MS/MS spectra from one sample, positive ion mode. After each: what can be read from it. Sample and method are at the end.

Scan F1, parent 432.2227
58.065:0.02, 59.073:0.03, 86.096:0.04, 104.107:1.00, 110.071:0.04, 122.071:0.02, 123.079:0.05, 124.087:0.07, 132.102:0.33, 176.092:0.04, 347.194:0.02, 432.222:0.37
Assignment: Tentative formulas, best first: C21H30N5O5+, score 0.08. Small ions: 132.102 C6H14NO2+, 124.087 C6H10N3+, 104.107 C5H14NO+. Possible markers: 104.107 (choline). tR 234 s.

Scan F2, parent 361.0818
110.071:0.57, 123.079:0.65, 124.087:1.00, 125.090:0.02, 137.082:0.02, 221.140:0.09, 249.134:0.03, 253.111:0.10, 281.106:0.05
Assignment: Tentative formulas, best first: C12H17N4O7S+, score 0.12. Small ions: 124.087 C6H10N3+, 110.071 C5H8N3+. Possible markers: 110.071 (histidine immonium). tR 291 s.

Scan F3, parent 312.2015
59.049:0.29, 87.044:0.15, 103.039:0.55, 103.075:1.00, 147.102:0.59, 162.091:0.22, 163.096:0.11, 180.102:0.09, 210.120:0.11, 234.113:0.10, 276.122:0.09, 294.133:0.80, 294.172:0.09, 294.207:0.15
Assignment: Tentative composition C13H30NO7+. This scan alone may not settle the call. Confidence 0.84. tR 269 s.
Assigned peaks: 180.102: C10H14NO2+ | 162.091: C10H12NO+ | 147.102: C7H15O3+ | 103.075: C5H11O2+ | 103.039: C4H7O3+ | 87.044: C4H7O2+ | 59.049: C3H7O+

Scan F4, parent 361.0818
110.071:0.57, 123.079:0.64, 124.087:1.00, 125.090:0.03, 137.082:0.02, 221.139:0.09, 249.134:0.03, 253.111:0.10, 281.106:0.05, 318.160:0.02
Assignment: Tentative formulas, best first: C12H17N4O7S+, score 0.13. Small ions: 124.087 C6H10N3+, 110.071 C5H8N3+. Possible markers: 110.071 (histidine immonium). tR 290 s.

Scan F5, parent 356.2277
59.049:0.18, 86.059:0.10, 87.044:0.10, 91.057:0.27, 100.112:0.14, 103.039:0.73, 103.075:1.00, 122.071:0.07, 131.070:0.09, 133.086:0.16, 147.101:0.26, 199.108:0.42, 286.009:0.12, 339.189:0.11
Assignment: Small ions: 147.101 C7H15O3+, 133.086 C6H13O3+, 122.071 C6H8N3+, 103.075 C5H11O2+, 103.039 C4H7O3+, 100.112 C6H14N+, 87.044 C4H7O2+, 86.059 C4H8NO+, 59.049 C3H7O+. Possible markers: 133.086 (polyethylene glycol unit). tR 298 s.

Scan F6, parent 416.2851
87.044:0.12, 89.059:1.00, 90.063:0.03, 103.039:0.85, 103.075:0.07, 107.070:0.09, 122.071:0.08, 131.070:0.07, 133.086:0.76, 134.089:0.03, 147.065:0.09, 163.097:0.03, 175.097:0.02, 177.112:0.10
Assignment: Likely formula C18H38O9 ([M+NH4]+, ion C18H42NO9+). Likely class: Organooxygen compounds. Confidence 0.75. tR 287 s.
Assigned peaks: 177.112: C8H17O4+ | 147.065: C6H11O4+ | 133.086: C6H13O3+ | 131.070: C6H11O3+ | 107.070: C4H11O3+ | 103.075: C5H11O2+ | 103.039: C4H7O3+ | 89.059: C4H9O2+ | 87.044: C4H7O2+

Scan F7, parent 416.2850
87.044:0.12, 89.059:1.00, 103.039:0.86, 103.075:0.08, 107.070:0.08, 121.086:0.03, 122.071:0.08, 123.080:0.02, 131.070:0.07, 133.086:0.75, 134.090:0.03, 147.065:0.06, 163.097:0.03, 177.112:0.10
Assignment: Likely formula C18H38O9 ([M+NH4]+, ion C18H42NO9+). Likely class: Organooxygen compounds. Confidence 0.76. tR 289 s.
Assigned peaks: 177.112: C8H17O4+ | 147.065: C6H11O4+ | 133.086: C6H13O3+ | 131.070: C6H11O3+ | 107.070: C4H11O3+ | 103.075: C5H11O2+ | 103.039: C4H7O3+ | 89.059: C4H9O2+ | 87.044: C4H7O2+

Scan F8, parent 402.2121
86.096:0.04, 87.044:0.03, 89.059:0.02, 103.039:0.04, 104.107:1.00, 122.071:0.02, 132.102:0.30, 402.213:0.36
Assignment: Small ions: 132.102 C6H14NO2+, 104.107 C5H14NO+. Possible markers: 104.107 (choline). tR 271 s.

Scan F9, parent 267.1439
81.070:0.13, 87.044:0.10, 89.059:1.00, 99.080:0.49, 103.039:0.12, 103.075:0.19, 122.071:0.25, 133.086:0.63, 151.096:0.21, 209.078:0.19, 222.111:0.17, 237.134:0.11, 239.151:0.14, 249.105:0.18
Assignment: Tentative composition C11H23O7+. Confidence 0.60. tR 272 s.
Assigned peaks: 237.134: C10H21O6+ loss of CH2O | 151.096: C6H15O4+ | 133.086: C6H13O3+ | 103.075: C5H11O2+ | 103.039: C4H7O3+ | 99.080: C6H11O+ | 89.059: C4H9O2+ | 87.044: C4H7O2+ | 81.070: C6H9+

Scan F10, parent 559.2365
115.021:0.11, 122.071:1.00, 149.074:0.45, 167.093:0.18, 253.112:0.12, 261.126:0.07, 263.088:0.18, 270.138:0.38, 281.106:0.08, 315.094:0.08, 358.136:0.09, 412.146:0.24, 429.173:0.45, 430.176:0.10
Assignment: Likely formula C23H38N6O6S2 ([M+H]+, ion C23H39N6O6S2+). Confidence 0.83. tR 232 s.
Possible structures for C23H38N6O6S2 [M+H]+ (probability): 10% CC(=C(CCO)SSCCNC(=O)CCNC(=O)C(O)C(C)(C)CO)N(C=O)Cc1cnc(C)nc1N (in silico) | 90% not listed
Assigned peaks: 429.173: C17H29N6O3S2+ | 412.146: C17H26N5O3S2+ | 358.136: C14H24N5O2S2+ | 315.094: C12H19N4O2S2+ | 270.138: C11H20N5OS+ | 253.112: C11H17N4OS+ | 167.093: C7H11N4O+ | 149.074: C5H13N2OS+ | 122.071: C6H8N3+ | 115.021: C5H7OS+

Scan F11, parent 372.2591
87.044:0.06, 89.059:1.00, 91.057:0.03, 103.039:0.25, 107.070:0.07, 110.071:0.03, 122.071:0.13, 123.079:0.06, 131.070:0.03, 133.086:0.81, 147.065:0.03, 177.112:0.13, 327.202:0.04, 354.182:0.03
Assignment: Likely formula C16H34O8 ([M+NH4]+, ion C16H38NO8+). Confidence 0.80. tR 239 s.
Possible structures for C16H34O8 [M+NH4]+ (probability): 13% CCOCCOCCOCCOCCOCCOCCOCCO | 87% not listed
Assigned peaks: 177.112: C8H17O4+ | 133.086: C6H13O3+ | 107.070: C4H11O3+ | 103.039: C4H7O3+ | 89.059: C4H9O2+ | 87.044: C4H7O2+

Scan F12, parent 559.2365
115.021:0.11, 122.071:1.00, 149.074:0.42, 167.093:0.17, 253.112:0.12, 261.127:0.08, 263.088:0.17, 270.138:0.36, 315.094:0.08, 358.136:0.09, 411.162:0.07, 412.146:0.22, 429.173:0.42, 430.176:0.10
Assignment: Likely formula C23H38N6O6S2 ([M+H]+, ion C23H39N6O6S2+). Confidence 0.83. tR 234 s.
Possible structures for C23H38N6O6S2 [M+H]+ (probability): 10% CC(=C(CCO)SSCCNC(=O)CCNC(=O)C(O)C(C)(C)CO)N(C=O)Cc1cnc(C)nc1N (in silico) | 90% not listed
Assigned peaks: 429.173: C17H29N6O3S2+ | 412.146: C17H26N5O3S2+ | 358.136: C14H24N5O2S2+ | 315.094: C12H19N4O2S2+ | 270.138: C11H20N5OS+ | 253.112: C11H17N4OS+ | 167.093: C7H11N4O+ | 149.074: C5H13N2OS+ | 122.071: C6H8N3+ | 115.021: C5H7OS+

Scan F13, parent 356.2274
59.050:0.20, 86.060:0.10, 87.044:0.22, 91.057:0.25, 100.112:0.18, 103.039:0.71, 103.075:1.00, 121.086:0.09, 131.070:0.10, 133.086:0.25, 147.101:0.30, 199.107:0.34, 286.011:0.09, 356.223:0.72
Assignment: Small ions: 147.101 C7H15O3+, 133.086 C6H13O3+, 131.070 C6H11O3+, 121.086 C5H13O3+, 103.075 C5H11O2+, 103.039 C4H7O3+, 100.112 C6H14N+, 87.044 C4H7O2+, 86.060 C4H8NO+, 59.050 C3H7O+. Possible markers: 133.086 (polyethylene glycol unit). tR 297 s.

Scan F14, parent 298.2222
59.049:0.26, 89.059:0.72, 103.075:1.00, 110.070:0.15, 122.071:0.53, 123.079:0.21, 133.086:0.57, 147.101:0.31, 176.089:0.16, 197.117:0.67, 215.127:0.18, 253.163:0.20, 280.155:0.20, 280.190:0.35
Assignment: Small ions: 122.071 C6H8N3+, 89.059 C4H9O2+, 59.049 C3H7O+. Possible markers: 89.059 (polyethylene glycol unit). tR 261 s.

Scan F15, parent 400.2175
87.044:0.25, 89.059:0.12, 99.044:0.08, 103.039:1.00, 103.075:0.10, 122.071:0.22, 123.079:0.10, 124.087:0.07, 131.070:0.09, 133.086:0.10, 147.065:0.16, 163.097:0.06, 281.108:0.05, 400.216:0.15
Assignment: Tentative formulas, best first: C16H34NO10+, score 0.47. Small ions: 147.065 C6H11O4+, 133.086 C6H13O3+, 131.070 C6H11O3+, 122.071 C6H8N3+, 103.075 C5H11O2+, 103.039 C4H7O3+, 99.044 C5H7O2+, 89.059 C4H9O2+, 87.044 C4H7O2+. tR 285 s.

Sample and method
Organism: Ostreopsis
MS platform: LTQ Orbitrap Elite
Study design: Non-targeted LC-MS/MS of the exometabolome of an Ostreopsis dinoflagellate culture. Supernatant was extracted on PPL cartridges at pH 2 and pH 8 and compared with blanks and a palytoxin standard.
Sample: extract: PPL solid phase extraction at pH 8; material: culture supernatant
Title: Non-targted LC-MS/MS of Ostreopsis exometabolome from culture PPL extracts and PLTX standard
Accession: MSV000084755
